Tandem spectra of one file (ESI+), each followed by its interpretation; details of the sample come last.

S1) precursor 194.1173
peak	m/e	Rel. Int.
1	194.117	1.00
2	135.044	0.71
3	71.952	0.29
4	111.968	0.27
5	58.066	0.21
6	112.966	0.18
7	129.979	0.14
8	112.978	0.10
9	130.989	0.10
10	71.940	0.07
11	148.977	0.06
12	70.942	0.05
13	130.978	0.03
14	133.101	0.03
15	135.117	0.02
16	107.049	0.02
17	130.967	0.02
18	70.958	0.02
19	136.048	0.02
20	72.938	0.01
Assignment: Likely formula C11H16NO2 ([M]+, ion C11H16NO2+). Observed at 5.3 min.

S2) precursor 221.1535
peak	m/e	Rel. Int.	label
1	156.969	1.00
2	221.154	0.88	precursor
3	161.132	0.78	C12H17+ (C2H4O2 lost)
4	203.142	0.37	C14H19O+ (H2O lost)
5	138.959	0.29
6	175.148	0.27	C13H19+ (CH2O2 lost)
7	107.085	0.24	C8H11+ (C6H10O2 lost)
8	119.085	0.23	C9H11+ (C5H10O2 lost)
9	133.101	0.17	C10H13+ (C4H8O2 lost)
10	113.964	0.14
11	105.070	0.09	C8H9+ (C6H12O2 lost)
12	185.133	0.09	C14H17+ (2 H2O lost)
13	162.127	0.08
14	93.070	0.08	C7H9+ (C7H12O2 lost)
15	95.085	0.07	C7H11+ (C7H10O2 lost)
16	159.117	0.06	C12H15+ (C2H6O2 lost)
17	90.948	0.05
18	85.065	0.05	C5H9O+ (C9H12O lost)
19	163.076	0.05
20	174.095	0.04
21	97.065	0.04	C6H9O+ (C8H12O lost)
22	193.160	0.04	C13H21O+ (CO lost)
Assignment: Likely formula C14H20O2 ([M+H]+, ion C14H21O2+). Confidence 0.89. Observed at 5.4 min.
Ranked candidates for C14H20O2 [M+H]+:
- 0.10 C=C1CCCC2(C)CC3OC(=O)CC3CC12
- 0.90 other

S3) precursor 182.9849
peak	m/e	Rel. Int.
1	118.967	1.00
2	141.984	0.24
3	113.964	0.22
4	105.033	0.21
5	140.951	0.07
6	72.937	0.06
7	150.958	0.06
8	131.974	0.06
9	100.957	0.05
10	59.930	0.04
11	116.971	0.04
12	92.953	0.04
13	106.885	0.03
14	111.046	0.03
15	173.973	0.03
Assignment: Reads as inorganic or metal-containing ion. Confidence 0.80. Observed at 5.4 min.

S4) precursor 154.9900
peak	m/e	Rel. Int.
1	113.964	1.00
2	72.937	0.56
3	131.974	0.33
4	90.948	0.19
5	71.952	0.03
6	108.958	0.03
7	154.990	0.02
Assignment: Reads as inorganic or metal-containing ion. Confidence 0.80. Observed at 5.4 min.

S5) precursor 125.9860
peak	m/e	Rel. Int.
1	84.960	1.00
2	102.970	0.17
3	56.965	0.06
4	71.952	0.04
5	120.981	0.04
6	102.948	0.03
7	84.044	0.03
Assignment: Probably not a sample metabolite as such: calcium adduct ion, CaC3H4NO2+. Confidence 0.65. Observed at 5.5 min.

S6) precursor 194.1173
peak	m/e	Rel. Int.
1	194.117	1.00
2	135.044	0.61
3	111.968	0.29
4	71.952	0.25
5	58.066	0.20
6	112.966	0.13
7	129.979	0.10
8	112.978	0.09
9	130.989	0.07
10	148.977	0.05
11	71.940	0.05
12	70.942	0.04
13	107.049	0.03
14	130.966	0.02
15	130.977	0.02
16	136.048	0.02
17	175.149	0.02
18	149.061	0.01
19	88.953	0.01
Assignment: Likely formula C11H16NO2 ([M]+, ion C11H16NO2+). Observed at 5.5 min.

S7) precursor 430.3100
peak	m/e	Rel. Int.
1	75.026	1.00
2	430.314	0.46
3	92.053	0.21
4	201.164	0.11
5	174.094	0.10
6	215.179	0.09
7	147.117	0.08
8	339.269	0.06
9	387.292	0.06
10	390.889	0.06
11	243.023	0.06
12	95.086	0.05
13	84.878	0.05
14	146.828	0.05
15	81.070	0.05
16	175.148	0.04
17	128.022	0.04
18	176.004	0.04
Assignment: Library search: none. No confident formula. By mass alone: 147.117 C11H15+, 95.086 C7H11+. Observed at 5.6 min.

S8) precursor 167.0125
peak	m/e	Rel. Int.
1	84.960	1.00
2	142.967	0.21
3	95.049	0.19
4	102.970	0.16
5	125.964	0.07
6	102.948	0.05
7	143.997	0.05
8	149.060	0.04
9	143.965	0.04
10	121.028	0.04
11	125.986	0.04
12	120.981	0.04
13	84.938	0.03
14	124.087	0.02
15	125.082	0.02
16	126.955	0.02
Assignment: Reads as inorganic or metal-containing ion. Confidence 0.80. Observed at 5.6 min.

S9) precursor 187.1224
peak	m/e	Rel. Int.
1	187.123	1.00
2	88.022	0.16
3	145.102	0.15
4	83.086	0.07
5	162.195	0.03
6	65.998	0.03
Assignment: Ion formula probably C12H15N2+. Observed at 5.6 min.

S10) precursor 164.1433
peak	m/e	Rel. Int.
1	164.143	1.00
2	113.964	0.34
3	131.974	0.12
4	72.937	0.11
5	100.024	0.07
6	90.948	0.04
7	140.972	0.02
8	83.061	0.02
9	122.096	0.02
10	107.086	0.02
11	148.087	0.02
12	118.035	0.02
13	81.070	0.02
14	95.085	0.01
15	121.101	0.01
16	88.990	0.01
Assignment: Reads as inorganic or metal-containing ion. This scan alone may not settle the call. Confidence 0.78. Observed at 5.7 min.

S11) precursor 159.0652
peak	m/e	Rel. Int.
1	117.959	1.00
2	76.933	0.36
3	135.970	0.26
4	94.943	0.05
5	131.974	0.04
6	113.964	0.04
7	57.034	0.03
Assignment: Reads as inorganic or metal-containing ion. Confidence 0.80. Observed at 5.7 min.

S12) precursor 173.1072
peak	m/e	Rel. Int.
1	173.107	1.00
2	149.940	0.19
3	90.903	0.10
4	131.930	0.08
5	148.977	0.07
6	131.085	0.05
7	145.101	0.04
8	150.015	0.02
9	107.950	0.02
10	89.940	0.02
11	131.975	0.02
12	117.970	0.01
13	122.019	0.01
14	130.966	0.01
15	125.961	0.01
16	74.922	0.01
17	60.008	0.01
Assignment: Reads as inorganic or metal-containing ion. This scan alone may not settle the call. Confidence 0.78. Observed at 5.7 min.

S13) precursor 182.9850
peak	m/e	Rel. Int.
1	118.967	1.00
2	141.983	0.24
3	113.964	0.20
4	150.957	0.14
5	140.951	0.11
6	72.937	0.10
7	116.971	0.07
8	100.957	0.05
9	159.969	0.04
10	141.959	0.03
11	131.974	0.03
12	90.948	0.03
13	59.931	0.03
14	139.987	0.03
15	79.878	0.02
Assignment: Reads as inorganic or metal-containing ion. Confidence 0.80. Observed at 5.8 min.

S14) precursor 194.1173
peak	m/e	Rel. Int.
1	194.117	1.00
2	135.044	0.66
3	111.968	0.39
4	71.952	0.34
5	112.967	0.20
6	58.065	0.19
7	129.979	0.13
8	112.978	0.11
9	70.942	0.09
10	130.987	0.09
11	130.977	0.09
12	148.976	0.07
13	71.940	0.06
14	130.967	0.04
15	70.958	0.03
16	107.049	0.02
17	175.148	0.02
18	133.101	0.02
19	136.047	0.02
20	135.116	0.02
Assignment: Likely formula C11H16NO2 ([M]+, ion C11H16NO2+). Observed at 5.8 min.

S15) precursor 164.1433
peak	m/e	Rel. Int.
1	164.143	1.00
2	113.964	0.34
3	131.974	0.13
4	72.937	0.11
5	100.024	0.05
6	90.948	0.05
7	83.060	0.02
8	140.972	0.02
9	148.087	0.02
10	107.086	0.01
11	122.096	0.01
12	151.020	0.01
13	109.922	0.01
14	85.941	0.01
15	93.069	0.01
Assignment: Reads as inorganic or metal-containing ion. Confidence 0.80. Observed at 5.9 min.

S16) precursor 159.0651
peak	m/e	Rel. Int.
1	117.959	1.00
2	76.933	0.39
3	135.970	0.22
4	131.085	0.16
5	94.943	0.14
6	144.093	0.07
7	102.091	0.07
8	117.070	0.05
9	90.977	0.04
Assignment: Reads as inorganic or metal-containing ion. This scan alone may not settle the call. Confidence 0.78. Observed at 5.9 min.

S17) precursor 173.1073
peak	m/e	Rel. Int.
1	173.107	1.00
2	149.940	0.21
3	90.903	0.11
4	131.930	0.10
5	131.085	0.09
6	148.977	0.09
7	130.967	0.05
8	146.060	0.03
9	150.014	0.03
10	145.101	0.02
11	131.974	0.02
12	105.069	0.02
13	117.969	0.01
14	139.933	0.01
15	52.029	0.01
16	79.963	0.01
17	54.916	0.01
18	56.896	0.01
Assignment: Reads as inorganic or metal-containing ion. This scan alone may not settle the call. Confidence 0.78. Observed at 5.9 min.

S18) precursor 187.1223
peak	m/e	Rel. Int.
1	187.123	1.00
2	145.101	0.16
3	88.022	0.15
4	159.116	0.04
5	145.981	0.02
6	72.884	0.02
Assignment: Ion formula probably C12H15N2+. This scan alone may not settle the call. Observed at 5.9 min.

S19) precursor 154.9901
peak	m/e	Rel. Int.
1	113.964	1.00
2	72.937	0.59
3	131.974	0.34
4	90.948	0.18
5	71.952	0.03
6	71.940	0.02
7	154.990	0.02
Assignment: Reads as inorganic or metal-containing ion. Confidence 0.80. Observed at 5.9 min.

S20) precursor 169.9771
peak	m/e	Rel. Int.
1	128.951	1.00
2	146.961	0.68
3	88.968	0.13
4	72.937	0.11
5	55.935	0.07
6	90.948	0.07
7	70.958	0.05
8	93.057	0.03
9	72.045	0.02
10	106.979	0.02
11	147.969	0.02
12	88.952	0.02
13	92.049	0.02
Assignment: Reads as inorganic or metal-containing ion. Confidence 0.80. Observed at 5.9 min.

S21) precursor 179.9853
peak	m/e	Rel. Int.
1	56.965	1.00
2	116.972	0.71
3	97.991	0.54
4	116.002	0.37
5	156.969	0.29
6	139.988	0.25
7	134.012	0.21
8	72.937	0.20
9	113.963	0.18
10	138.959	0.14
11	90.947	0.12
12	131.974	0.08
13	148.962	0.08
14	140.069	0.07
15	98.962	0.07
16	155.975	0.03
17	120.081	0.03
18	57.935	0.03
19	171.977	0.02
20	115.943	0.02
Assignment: Reads as inorganic or metal-containing ion. Confidence 0.80. Observed at 6.0 min.

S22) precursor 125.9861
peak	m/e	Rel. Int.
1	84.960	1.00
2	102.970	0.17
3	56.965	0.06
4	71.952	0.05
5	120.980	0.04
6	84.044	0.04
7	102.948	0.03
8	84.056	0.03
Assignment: Probably not a sample metabolite as such: calcium adduct ion, CaC3H4NO2+. Confidence 0.65. Observed at 6.0 min.

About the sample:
Sample origin: Rattus norvegicus
MS platform: Q Exactive
Setting: site MI
Extract: 50% MeOH
Material: cecum
Method: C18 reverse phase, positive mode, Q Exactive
Project: CMI - SEED - Cecum Metabolomics
MassIVE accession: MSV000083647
